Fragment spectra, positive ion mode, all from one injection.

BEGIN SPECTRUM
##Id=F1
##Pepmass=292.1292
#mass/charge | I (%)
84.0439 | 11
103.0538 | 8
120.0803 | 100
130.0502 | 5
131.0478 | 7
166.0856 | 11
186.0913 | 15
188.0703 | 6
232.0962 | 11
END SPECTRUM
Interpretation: The ion is C14H18N3O4+. Class: Carboxylic acids and derivatives. A better scan would help confirm this. (p = 0.97). tR 1.5 min.
Candidates for C14H17N3O4 [M+H]+, with the chance of each: 30% NC(CO)C(=O)NC(Cc1c[nH]c2ccccc12)C(=O)O; 3% Trp-Ser, NC(Cc1c[nH]c2ccccc12)C(=O)NC(CO)C(=O)O; 67% none of these
Annotated peaks: 84.0439 C4H6NO+; 103.0538 C8H7+; 120.0803 C8H10N+; 130.0502 C5H8NO3+; 166.0856 C9H12NO2+; 186.0913 C12H12NO+; 188.0703 C11H10NO2+; 232.0962 C13H14NO3+ (loss of CH4N2O)

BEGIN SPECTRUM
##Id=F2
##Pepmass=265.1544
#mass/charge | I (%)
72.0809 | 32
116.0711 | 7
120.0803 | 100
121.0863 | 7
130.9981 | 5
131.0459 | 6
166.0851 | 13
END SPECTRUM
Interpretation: Ion C14H21N2O3+, likely [M+H]+ of C14H20N2O3; structure open. Class: Carboxylic acids and derivatives. (p = 1.00). tR 2.2 min.
Candidates for C14H20N2O3 [M+H]+, with the chance of each: 10% Valylphenylalanine, CC(C)C(N)C(=O)NC(Cc1ccccc1)C(=O)O; 90% none of these
Annotated peaks: 72.0809 C4H10N+; 116.0711 C5H10NO2+; 120.0803 C8H10N+; 131.0459 C4H7N2O3+; 166.0851 C9H12NO2+ (loss of C5H9NO)

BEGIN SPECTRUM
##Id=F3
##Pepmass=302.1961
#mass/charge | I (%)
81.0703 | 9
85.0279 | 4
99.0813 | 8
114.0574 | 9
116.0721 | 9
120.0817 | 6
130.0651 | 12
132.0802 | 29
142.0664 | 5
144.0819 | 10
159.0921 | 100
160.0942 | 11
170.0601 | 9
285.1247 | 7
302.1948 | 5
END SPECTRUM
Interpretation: Ion formula probably C15H28NO5+. A better scan would help confirm this. Much of the strong signal is not assigned to this ion. tR 3.2 min.

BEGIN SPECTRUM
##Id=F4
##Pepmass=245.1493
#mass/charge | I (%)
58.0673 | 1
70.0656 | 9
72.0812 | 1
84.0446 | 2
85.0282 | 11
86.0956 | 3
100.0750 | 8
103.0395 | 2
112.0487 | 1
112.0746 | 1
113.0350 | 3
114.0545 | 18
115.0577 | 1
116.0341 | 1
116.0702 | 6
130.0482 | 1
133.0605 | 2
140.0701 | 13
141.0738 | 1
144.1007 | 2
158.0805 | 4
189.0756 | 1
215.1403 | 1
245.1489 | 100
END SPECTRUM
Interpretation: Ion C11H21N2O4+, likely [M]+ of C11H21N2O4; structure open. Class: Carboxylic acids and derivatives. (p = 0.89). tR 0.3 min.
Candidates for C11H21N2O4 [M]+, with the chance of each: 18% C[N+](C)(C)C(CO)C(=O)N1CCCC1C(=O)O (in silico); 82% none of these
Annotated peaks: 70.0656 C4H8N+; 72.0812 C4H10N+; 84.0446 C4H6NO+; 85.0282 C4H5O2+; 86.0956 C5H12N+; 100.0750 C5H10NO+; 103.0395 C4H7O3+; 112.0746 C6H10NO+; 113.0350 C4H5N2O2+; 114.0545 C5H8NO2+; 116.0341 C4H6NO3+; 116.0702 C5H10NO2+; 133.0605 C4H9N2O3+; 140.0701 C7H10NO2+; 144.1007 C7H14NO2+; 158.0805 C7H12NO3+ (loss of C4H9NO); 215.1403 C10H19N2O3+ (loss of CH2O); 245.1489 C11H21N2O4+ (precursor)

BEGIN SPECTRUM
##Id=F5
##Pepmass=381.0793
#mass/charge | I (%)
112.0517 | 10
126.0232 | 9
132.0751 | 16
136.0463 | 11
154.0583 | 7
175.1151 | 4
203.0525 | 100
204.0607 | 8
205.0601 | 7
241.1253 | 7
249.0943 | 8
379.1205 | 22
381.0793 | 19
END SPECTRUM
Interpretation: The ion is C15H18NaO10+. A better scan would help confirm this. (p = 0.94). tR 0.3 min.
Annotated peaks: 203.0525 C6H12NaO6+; 381.0793 C15H18NaO10+ (precursor)

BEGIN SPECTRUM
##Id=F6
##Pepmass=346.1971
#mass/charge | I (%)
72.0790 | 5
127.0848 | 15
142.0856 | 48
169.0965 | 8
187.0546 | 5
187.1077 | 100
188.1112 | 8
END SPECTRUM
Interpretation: [M+H]+ of C15H27N3O6; a weak lead is Asp-Val-Leu, CC(C)CC(NC(=O)C(NC(=O)C(N)CC(=O)O)C(C)C)C(=O)O or something close to it. Class: Polypeptides. (p = 0.51). tR 2.9 min.
Candidates for C15H27N3O6 [M+H]+, with the chance of each: 15% Asp-Val-Leu, CC(C)CC(NC(=O)C(NC(=O)C(N)CC(=O)O)C(C)C)C(=O)O; 8% Asp-Val-Ile, CCC(C)C(NC(=O)C(NC(=O)C(N)CC(=O)O)C(C)C)C(=O)O; 77% none of these
Annotated peaks: 142.0856 C7H12NO2+; 169.0965 C8H13N2O2+; 187.1077 C8H15N2O3+

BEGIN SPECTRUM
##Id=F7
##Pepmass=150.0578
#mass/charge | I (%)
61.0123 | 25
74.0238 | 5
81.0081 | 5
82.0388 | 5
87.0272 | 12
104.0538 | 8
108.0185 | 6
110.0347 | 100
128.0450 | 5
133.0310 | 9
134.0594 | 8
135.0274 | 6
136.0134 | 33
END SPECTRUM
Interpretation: Ion formula probably C5H12NO2S+. Much of the strong signal is not assigned to this ion. tR 0.3 min.

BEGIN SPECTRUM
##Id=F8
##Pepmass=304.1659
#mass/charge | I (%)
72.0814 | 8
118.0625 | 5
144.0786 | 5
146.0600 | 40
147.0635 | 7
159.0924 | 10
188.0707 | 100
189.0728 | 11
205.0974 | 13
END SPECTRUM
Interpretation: [M+H]+ of C16H21N3O3; a weak lead is Val-trp, CC(C)C(N)C(=O)NC(Cc1c[nH]c2ccccc12)C(=O)O or something close to it. Class: Carboxylic acids and derivatives. (p = 0.63). tR 2.9 min.
Candidates for C16H21N3O3 [M+H]+, with the chance of each: 63% Val-trp, CC(C)C(N)C(=O)NC(Cc1c[nH]c2ccccc12)C(=O)O; 7% 2-(2-aminopentanoylamino)-3-(1H-indol-3-yl)propanoic acid, CCCC(N)C(=O)NC(Cc1c[nH]c2ccccc12)C(=O)O; 4% tryptophylvaline, CC(C)C(NC(=O)C(N)Cc1c[nH]c2ccccc12)C(=O)O; 26% none of these
Annotated peaks: 72.0814 C4H10N+; 146.0600 C9H8NO+; 159.0924 C10H11N2+; 188.0707 C11H10NO2+; 205.0974 C11H13N2O2+ (loss of C5H9NO)

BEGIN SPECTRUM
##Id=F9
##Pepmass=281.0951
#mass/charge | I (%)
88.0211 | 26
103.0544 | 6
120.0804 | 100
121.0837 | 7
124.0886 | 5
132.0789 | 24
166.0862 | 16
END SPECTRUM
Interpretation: Likely 3-phenyl-2-(1,3-thiazolidine-4-carbonylamino)propanoic acid, O=C(O)C(Cc1ccccc1)NC(=O)C1CSCN1 or a close isomer (C13H16N2O3S, [M+H]+). Class: Carboxylic acids and derivatives. (p = 0.72). tR 3.1 min.
Candidates for C13H16N2O3S [M+H]+, with the chance of each: 72% 3-phenyl-2-(1,3-thiazolidine-4-carbonylamino)propanoic acid, O=C(O)C(Cc1ccccc1)NC(=O)C1CSCN1; 28% none of these
Annotated peaks: 88.0211 C3H6NS+; 103.0544 C8H7+; 120.0804 C8H10N+; 166.0862 C9H12NO2+

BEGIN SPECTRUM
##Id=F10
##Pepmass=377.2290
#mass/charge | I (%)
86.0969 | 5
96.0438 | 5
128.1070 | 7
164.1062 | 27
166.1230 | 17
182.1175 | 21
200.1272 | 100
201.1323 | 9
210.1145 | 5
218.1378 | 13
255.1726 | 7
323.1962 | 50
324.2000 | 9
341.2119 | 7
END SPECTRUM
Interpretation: Ion C17H33N2O7+, likely [M+H]+ of C17H32N2O7; structure open. (p = 0.82). tR 3.0 min.
Annotated peaks: 86.0969 C5H12N+; 96.0438 C5H6NO+; 128.1070 C7H14NO+; 164.1062 C10H14NO+; 166.1230 C10H16NO+; 182.1175 C10H16NO2+; 200.1272 C10H18NO3+; 218.1378 C10H20NO4+; 323.1962 C17H27N2O4+ (loss of 3 H2O)

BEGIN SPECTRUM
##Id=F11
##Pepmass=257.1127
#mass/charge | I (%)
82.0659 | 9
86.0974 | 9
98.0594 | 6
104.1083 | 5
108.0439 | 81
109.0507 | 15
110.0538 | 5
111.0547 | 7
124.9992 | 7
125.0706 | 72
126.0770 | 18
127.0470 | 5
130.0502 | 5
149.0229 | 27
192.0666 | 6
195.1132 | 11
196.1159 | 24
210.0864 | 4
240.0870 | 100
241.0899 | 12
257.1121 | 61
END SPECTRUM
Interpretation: Tentatively 1-(beta-Ribofuranosyl)-1,4-dihydronicotinamide, NC(=O)C1=CN(C2OC(CO)C(O)C2O)C=CC1 (C11H16N2O5, [M+H]+). (p = 0.55). tR 0.4 min.
Candidates for C11H16N2O5 [M+H]+, with the chance of each: 55% 1-(beta-Ribofuranosyl)-1,4-dihydronicotinamide, NC(=O)C1=CN(C2OC(CO)C(O)C2O)C=CC1; 3% NC(=O)C1=CN(C2(O)COC(CO)C2O)C=CC1; 42% none of these
Annotated peaks: 82.0659 C5H8N+; 86.0974 C5H12N+; 98.0594 C5H8NO+; 104.1083 C5H14NO+; 108.0439 C6H6NO+; 109.0507 C3H9O4+; 111.0547 C5H7N2O+; 124.9992 C4HN2O3+; 125.0706 C6H9N2O+; 130.0502 C5H8NO3+; 149.0229 C8H5O3+; 192.0666 C10H10NO3+ (loss of CH7NO2); 195.1132 C10H15N2O2+ (loss of CH2O3); 240.0870 C11H14NO5+ (loss of NH3); 257.1121 C11H17N2O5+ (precursor)

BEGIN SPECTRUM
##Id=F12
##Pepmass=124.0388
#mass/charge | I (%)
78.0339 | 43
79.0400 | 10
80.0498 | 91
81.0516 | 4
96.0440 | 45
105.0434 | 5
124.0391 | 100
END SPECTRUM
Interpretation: [M+H]+ of C6H5NO2, probably nicotinic acid, O=C(O)c1cccnc1. Class: Pyridines and derivatives. (p = 0.89). tR 0.3 min.
Candidates for C6H5NO2 [M+H]+, with the chance of each: 89% nicotinic acid, O=C(O)c1cccnc1; 11% none of these
Annotated peaks: 78.0339 C5H4N+ (loss of CH2O2); 80.0498 C5H6N+ (loss of CO2); 96.0440 C5H6NO+ (loss of CO); 124.0391 C6H6NO2+ (precursor)

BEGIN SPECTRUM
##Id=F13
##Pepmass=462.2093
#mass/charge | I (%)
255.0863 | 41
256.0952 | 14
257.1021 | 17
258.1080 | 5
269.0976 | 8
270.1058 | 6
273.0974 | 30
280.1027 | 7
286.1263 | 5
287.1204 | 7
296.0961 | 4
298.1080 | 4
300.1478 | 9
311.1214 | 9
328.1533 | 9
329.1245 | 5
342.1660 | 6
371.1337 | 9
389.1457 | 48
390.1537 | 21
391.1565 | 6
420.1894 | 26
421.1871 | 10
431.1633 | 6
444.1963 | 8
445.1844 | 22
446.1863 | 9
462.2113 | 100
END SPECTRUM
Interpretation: Ion formula probably C24H32NO8+. A better scan would help confirm this. (p = 0.57). tR 2.9 min.
Candidates for C24H31NO8 [M+H]+, with the chance of each: 11% grycoerysodine, COc1cc2c(cc1OC1OC(CO)C(O)C(O)C1O)CCN1CC=C3C=CC(OC)CC321; 89% none of these
Annotated peaks: 255.0863 C12H15O6+; 256.0952 C15H14NO3+; 257.1021 C12H17O6+; 273.0974 C12H17O7+; 280.1027 C10H18NO8+; 286.1263 C13H20NO6+; 298.1080 C17H16NO4+; 328.1533 C19H22NO4+; 329.1245 C15H21O8+; 390.1537 C20H24NO7+ (loss of C4H8O); 421.1871 C22H29O8+ (loss of C2H3N); 445.1844 C24H29O8+ (loss of NH3); 462.2113 C24H32NO8+ (precursor)

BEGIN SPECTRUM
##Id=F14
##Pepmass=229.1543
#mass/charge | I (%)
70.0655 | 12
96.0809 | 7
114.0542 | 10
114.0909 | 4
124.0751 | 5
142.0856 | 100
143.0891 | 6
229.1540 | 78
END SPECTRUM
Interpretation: Tentatively Tmap, CC(C(=O)N1CCCC1C(=O)[O-])[N+](C)(C)C (C11H21N2O3, [M]+). (p = 0.69). tR 0.4 min.
Candidates, with the chance of each: 69% Tmap, CC(C(=O)N1CCCC1C(=O)[O-])[N+](C)(C)C as [M]+; 3% C[N+](C)(C)CCC(=O)N1CCCC1C(=O)O as [M]+ (in silico); 28% none of these
Annotated peaks: 70.0655 C4H8N+; 96.0809 C6H10N+; 114.0542 C5H8NO2+; 114.0909 C6H12NO+; 124.0751 C7H10NO+; 142.0856 C7H12NO2+ (loss of C4H9NO); 229.1540 C11H21N2O3+ (precursor)

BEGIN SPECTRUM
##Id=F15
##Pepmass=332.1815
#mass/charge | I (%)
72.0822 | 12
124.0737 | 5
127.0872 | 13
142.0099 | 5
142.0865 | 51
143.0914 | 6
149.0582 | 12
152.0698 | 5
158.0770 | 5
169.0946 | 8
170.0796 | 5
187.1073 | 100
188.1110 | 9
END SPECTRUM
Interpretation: [M+H]+ of C14H25N3O6; a weak lead is Asp-Val-Val, CC(C)C(NC(=O)C(NC(=O)C(N)CC(=O)O)C(C)C)C(=O)O or something close to it. (p = 0.60). tR 1.1 min.
Candidates for C14H25N3O6 [M+H]+, with the chance of each: 60% Asp-Val-Val, CC(C)C(NC(=O)C(NC(=O)C(N)CC(=O)O)C(C)C)C(=O)O; 3% Val-Asp-Val, CC(C)C(N)C(=O)NC(CC(=O)O)C(=O)NC(C(=O)O)C(C)C; 37% none of these
Annotated peaks: 127.0872 C6H11N2O+; 142.0865 C7H12NO2+; 152.0698 C8H10NO2+; 170.0796 C8H12NO3+; 187.1073 C8H15N2O3+

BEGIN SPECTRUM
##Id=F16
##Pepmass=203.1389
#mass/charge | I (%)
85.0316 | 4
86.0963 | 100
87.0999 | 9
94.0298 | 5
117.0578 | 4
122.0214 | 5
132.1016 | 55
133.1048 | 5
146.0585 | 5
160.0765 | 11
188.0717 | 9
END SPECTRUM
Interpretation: [M+H]+ of C9H18N2O3; a weak lead is Ala-Leu, CC(C)CC(NC(=O)C(C)N)C(=O)O or something close to it. Class: Carboxylic acids and derivatives. (p = 0.51). tR 0.7 min.
Candidates for C9H18N2O3 [M+H]+, with the chance of each: 51% Ala-Leu, CC(C)CC(NC(=O)C(C)N)C(=O)O; 10% Ala-Ile, CCC(C)C(NC(=O)C(C)N)C(=O)O; 39% none of these
Annotated peaks: 86.0963 C5H12N+; 94.0298 C5H4NO+; 132.1016 C6H14NO2+ (loss of C3H5NO)

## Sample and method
Source given for the study: food metagenome
Mass spectrometer: maXis
This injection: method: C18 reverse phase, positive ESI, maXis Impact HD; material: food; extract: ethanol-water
Project: GFOP - Food - Plate1-26;28
